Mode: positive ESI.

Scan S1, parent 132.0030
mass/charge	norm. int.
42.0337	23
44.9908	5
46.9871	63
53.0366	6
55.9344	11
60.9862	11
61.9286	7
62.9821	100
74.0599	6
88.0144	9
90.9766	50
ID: Reads as inorganic or metal-containing ion. Retention 98 s.

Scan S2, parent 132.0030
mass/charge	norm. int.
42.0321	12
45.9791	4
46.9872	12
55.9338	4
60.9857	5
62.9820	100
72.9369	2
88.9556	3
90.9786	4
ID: Reads as inorganic or metal-containing ion. Retention 98 s.

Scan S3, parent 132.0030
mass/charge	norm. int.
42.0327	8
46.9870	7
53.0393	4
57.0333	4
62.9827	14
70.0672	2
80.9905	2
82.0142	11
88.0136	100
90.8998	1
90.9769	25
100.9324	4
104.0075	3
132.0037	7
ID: Reads as salt cluster ion (C3H4NO2Na2+). A better scan would help confirm this. Retention 99 s.

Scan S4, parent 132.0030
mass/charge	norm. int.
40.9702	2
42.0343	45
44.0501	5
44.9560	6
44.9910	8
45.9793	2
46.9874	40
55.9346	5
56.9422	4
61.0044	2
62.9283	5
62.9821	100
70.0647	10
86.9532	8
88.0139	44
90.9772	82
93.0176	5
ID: Reads as inorganic or metal-containing ion. Retention 99 s.

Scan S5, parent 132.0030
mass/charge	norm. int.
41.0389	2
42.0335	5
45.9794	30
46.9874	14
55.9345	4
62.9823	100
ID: Reads as inorganic or metal-containing ion. Retention 99 s.

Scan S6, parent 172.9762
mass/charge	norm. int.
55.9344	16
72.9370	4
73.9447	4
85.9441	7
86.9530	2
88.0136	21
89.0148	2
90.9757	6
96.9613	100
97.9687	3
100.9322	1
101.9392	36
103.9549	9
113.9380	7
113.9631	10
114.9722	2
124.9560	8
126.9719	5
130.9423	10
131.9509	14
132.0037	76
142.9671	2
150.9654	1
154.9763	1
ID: Reads as inorganic or metal-containing ion. Retention 99 s.

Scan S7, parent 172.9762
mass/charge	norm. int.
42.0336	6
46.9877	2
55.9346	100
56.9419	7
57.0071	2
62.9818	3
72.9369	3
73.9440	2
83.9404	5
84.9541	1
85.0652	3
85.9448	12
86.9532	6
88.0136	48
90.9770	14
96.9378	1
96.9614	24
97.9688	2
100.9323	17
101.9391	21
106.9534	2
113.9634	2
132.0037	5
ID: Reads as inorganic or metal-containing ion. Retention 99 s.

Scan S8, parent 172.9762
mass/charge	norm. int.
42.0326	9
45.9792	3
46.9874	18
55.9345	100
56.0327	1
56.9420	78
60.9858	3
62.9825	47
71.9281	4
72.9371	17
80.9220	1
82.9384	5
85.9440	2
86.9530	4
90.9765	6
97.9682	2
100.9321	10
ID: Reads as inorganic or metal-containing ion. Retention 99 s.

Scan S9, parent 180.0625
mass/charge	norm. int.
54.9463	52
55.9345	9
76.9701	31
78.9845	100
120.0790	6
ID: Best ion formula, uncertain: C7H11NNaO3+. Much of the strong signal is not assigned to this ion. Retention 100 s.

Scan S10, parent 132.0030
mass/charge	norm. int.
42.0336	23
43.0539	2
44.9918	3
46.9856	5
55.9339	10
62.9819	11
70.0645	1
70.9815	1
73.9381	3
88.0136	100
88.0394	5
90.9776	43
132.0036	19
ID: Reads as salt cluster ion (C3H4NO2Na2+). A better scan would help confirm this. Retention 100 s.

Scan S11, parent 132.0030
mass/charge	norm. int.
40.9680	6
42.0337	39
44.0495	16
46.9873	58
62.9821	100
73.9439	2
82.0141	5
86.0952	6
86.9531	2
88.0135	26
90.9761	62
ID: Reads as inorganic or metal-containing ion. Retention 100 s.

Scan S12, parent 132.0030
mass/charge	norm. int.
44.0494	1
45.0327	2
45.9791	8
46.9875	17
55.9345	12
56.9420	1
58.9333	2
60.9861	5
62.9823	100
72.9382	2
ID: Reads as inorganic or metal-containing ion. Retention 100 s.

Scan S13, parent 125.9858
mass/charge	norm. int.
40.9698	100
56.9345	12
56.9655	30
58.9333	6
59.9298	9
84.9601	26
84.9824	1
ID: Reads as inorganic or metal-containing ion. Retention 101 s.

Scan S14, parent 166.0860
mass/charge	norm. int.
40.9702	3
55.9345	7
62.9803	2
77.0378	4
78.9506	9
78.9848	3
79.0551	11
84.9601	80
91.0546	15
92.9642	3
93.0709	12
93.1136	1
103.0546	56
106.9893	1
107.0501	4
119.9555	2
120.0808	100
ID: [M+H]+ of C9H11NO2, probably Phenylalanine, NC(Cc1ccccc1)C(=O)O. Class: Carboxylic acids and derivatives. Retention 101 s.
Assigned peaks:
  79.0551 C6H7+ from *c1ccccc1
  91.0546 C7H7+ benzyl/tropylium
  93.0709 C7H9+ from *Cc1ccccc1
  103.0546 C8H7+ loss of CH5NO2
  107.0501 C7H7O+ loss of C2H5NO
  120.0808 C8H10N+ phenylalanine immonium
Structure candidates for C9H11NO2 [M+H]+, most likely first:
  Phenylalanine, NC(Cc1ccccc1)C(=O)O (0.89)
  none of these (0.11)

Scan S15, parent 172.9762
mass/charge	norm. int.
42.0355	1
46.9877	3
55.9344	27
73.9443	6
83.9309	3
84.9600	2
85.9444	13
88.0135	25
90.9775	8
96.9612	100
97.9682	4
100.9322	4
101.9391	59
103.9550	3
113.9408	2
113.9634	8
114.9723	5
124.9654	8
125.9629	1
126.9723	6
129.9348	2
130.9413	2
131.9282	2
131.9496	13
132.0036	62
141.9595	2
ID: Reads as inorganic or metal-containing ion. Retention 101 s.

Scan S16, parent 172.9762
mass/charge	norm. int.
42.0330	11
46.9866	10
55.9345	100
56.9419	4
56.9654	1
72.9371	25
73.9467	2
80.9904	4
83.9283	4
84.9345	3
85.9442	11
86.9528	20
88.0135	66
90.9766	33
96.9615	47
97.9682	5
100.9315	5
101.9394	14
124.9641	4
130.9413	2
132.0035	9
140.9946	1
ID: Reads as inorganic or metal-containing ion. Retention 101 s.

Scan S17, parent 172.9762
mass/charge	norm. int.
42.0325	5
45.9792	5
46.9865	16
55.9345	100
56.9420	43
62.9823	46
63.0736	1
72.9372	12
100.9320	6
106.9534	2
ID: Reads as inorganic or metal-containing ion. Retention 101 s.

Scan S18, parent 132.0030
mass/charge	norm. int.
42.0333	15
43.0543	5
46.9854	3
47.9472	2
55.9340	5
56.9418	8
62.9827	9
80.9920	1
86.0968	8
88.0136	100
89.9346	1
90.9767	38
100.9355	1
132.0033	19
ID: Reads as salt cluster ion (C3H4NO2Na2+). A better scan would help confirm this. Retention 102 s.

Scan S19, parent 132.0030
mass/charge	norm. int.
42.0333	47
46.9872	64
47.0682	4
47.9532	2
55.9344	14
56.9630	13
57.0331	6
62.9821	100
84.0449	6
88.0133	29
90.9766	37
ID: Reads as inorganic or metal-containing ion. Retention 102 s.

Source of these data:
Species: Phaeobacter piscinae
Instrument: 6540 Q-TOF LC/MS
Preparation in this study: Cultures grown stagnant in IOCG medium at 25 C in 6-well plates, extracted, analysed by LC-MS/MS on an Agilent 6540 Q-TOF; five biological replicates per group.
Genotype: tdaB deletion mutant
Time: 72 h
Strain: S26
Genome: PRJNA266107
Project: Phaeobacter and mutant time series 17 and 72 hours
